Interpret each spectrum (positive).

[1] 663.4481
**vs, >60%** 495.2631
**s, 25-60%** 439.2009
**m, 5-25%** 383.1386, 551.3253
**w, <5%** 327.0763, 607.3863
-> Likely Tris(2,4-di-tert-butylphenyl)phosphate, CC(C)(C)c1ccc(OP(=O)(Oc2ccc(C(C)(C)C)cc2C(C)(C)C)Oc2ccc(C(C)(C)C)cc2C(C)(C)C)c(C(C)(C)C)c1 or a close isomer (C42H63O4P, [M+H]+). Class: Organic phosphoric acids and derivatives. Retention time: 61.0 min.
Candidates for C42H63O4P [M+H]+, with the chance of each: 0.43 Tris(2,4-di-tert-butylphenyl)phosphate, CC(C)(C)c1ccc(OP(=O)(Oc2ccc(C(C)(C)C)cc2C(C)(C)C)Oc2ccc(C(C)(C)C)cc2C(C)(C)C)c(C(C)(C)C)c1; 0.03 tris(3,5-ditert-butylphenyl) phosphate, CC(C)(C)c1cc(OP(=O)(Oc2cc(C(C)(C)C)cc(C(C)(C)C)c2)Oc2cc(C(C)(C)C)cc(C(C)(C)C)c2)cc(C(C)(C)C)c1; 0.54 other
Annotated peaks: 551.3253: C34H48O4P+ (loss of C8H16); 495.2631: C30H40O4P+ (loss of C12H24); 439.2009: C26H32O4P+; 383.1386: C22H24O4P+

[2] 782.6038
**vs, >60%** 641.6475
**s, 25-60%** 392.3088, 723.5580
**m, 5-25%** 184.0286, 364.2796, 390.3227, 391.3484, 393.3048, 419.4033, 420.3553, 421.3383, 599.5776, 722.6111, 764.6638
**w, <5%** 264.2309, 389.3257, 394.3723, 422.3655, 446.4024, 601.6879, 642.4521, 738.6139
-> Tentative composition C45H85NO7P+. A better scan would help confirm this. Retention time: 60.4 min.

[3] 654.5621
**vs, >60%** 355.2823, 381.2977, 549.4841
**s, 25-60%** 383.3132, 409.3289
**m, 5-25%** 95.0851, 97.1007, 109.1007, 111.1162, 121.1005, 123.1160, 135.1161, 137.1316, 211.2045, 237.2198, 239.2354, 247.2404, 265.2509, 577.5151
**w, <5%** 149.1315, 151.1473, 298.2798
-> Tentative composition C39H76NO6+. Retention time: 60.8 min.
Annotated peaks: 577.5151: C37H69O4+ (loss of C2H7NO2); 549.4841: C35H65O4+ (loss of C4H11NO2); 409.3289: C25H45O4+; 383.3132: C23H43O4+; 381.2977: C23H41O4+; 355.2823: C21H39O4+; 265.2509: C18H33O+; 247.2404: C18H31+; 239.2354: C16H31O+; 237.2198: C16H29O+; 211.2045: C14H27O+; 149.1315: C11H17+; 137.1316: C10H17+; 135.1161: C10H15+; 123.1160: C9H15+; 121.1005: C9H13+; 111.1162: C8H15+; 109.1007: C8H13+; 97.1007: C7H13+; 95.0851: C7H11+

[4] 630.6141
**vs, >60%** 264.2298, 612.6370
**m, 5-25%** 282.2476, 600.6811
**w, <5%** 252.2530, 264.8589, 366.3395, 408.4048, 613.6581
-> Tentative composition C42H80NO2+. A better scan would help confirm this. Much of the strong signal is not assigned to this ion. Retention time: 61.9 min.

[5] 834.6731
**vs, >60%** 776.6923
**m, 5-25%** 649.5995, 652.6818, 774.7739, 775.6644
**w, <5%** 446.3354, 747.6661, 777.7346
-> Tentative composition C48H93NNaO8+. This ion alone may not settle the call. Retention time: 61.8 min.

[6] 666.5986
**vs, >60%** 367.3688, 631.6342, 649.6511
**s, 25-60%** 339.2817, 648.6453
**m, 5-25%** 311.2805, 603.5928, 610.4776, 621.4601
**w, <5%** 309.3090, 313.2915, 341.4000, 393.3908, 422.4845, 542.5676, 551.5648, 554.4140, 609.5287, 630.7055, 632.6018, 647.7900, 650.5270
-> Tentative composition C41H80NO5+. Much of the strong signal is not assigned to this ion. Retention time: 61.8 min.

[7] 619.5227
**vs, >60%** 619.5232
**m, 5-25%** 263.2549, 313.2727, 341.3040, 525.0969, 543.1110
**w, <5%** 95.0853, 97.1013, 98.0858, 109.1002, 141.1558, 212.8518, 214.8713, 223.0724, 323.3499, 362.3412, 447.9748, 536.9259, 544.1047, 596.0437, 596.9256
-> The ion is C37H72NaO5+. Retention time: 61.5 min.

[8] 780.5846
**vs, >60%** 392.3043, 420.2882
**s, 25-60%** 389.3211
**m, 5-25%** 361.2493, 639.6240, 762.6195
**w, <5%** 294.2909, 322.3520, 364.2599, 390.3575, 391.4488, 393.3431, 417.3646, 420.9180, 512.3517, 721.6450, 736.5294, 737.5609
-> Tentative composition C45H83NO7P+. Retention time: 59.9 min.
Annotated peaks: 420.2882: C28H38NO2+

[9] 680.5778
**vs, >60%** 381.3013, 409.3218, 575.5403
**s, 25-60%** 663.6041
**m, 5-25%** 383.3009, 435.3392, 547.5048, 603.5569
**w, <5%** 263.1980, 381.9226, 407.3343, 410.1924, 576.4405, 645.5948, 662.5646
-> The ion is C41H78NO6+. A better scan would help confirm this. Retention time: 61.1 min.

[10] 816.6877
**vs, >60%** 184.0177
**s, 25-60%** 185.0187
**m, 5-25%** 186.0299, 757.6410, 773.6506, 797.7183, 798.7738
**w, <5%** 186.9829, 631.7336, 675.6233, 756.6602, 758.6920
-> Tentative composition C46H95N3O6P+. This ion alone may not settle the call. Retention time: 60.6 min.

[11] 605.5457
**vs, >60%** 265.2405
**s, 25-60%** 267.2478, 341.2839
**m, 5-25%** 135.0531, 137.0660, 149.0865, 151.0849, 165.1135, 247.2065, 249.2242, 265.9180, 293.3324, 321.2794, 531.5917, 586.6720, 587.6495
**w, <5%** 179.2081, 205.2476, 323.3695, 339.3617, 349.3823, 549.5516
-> The ion is C39H73O4+. A better scan would help confirm this. Retention time: 61.6 min.

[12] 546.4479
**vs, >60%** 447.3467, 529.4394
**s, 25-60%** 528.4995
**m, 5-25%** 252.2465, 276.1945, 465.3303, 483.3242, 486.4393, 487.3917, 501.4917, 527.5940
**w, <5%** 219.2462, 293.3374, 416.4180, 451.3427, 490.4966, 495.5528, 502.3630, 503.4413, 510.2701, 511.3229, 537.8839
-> Tentative composition C34H60NO4+. Retention time: 61.0 min.

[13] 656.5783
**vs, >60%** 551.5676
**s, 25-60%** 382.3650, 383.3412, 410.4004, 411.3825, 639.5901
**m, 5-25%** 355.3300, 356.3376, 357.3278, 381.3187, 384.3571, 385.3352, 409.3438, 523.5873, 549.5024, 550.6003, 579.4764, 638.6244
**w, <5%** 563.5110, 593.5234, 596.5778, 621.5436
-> Tentative composition C39H78NO6+. Retention time: 60.8 min.

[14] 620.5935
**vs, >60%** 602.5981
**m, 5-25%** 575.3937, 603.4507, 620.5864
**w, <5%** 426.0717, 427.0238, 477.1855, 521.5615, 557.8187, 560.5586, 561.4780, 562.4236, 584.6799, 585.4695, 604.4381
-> Tentative composition C40H78NO3+. This ion alone may not settle the call. Much of the strong signal is not assigned to this ion. Retention time: 60.0 min.

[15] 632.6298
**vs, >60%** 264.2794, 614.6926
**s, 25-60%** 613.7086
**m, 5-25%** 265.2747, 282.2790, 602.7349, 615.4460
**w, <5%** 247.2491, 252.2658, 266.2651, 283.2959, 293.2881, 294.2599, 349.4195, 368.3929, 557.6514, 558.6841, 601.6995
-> The ion is C42H82NO2+. A better scan would help confirm this. Much of the strong signal is not assigned to this ion. Retention time: 61.9 min.

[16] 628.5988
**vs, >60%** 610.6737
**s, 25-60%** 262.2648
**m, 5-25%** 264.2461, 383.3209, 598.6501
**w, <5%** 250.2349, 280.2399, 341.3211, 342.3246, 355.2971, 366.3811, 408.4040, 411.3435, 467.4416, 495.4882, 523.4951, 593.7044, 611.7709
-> The ion is C42H78NO2+. A better scan would help confirm this. Much of the strong signal is not assigned to this ion. Retention time: 60.2 min.

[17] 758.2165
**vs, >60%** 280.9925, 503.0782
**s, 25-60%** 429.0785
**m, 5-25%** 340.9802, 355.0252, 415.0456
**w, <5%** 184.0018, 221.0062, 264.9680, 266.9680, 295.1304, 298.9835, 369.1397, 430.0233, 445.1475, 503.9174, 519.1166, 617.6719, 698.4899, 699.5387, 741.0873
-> Reads as siloxane background ion. A better scan would help confirm this. Retention time: 61.5 min.

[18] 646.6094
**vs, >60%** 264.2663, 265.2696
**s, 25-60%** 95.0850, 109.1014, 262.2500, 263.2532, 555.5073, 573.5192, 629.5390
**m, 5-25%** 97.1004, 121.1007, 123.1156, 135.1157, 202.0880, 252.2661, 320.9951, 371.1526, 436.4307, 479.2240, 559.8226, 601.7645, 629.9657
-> Ion C42H80NO3+, likely [M+H]+ of C42H79NO3; structure open. Much of the strong signal is not assigned to this ion. Retention time: 59.8 min.

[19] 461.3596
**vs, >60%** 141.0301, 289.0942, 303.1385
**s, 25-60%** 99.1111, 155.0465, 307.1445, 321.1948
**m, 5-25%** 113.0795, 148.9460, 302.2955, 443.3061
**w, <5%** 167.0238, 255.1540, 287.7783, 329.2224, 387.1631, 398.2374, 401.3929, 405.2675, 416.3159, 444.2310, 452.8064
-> The ion is C29H49O4+. A better scan would help confirm this. Much of the strong signal is not assigned to this ion. Retention time: 62.0 min.

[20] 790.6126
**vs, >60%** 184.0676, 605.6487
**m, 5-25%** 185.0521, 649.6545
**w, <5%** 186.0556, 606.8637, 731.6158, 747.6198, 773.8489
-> Tentative composition C47H84NO8+. Retention time: 60.5 min.

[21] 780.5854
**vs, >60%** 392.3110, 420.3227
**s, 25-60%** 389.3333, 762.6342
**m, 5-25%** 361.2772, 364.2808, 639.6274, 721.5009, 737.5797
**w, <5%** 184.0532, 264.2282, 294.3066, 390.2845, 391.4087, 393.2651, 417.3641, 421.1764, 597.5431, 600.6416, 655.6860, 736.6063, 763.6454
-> Tentative composition C45H83NO7P+. A better scan would help confirm this. Retention time: 60.9 min.

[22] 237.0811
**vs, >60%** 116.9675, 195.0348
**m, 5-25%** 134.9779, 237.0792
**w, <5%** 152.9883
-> Reads as calcium adduct ion (CaC8H21O3S+). Retention time: 61.7 min.

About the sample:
Species: Mus musculus
Instrument: LTQ Orbitrap Velos Pro
Sample: method: lipidomics LC-MS/MS positive mode, LTQ Orbitrap Velos Pro; time: 1 days; material: lung
Dataset: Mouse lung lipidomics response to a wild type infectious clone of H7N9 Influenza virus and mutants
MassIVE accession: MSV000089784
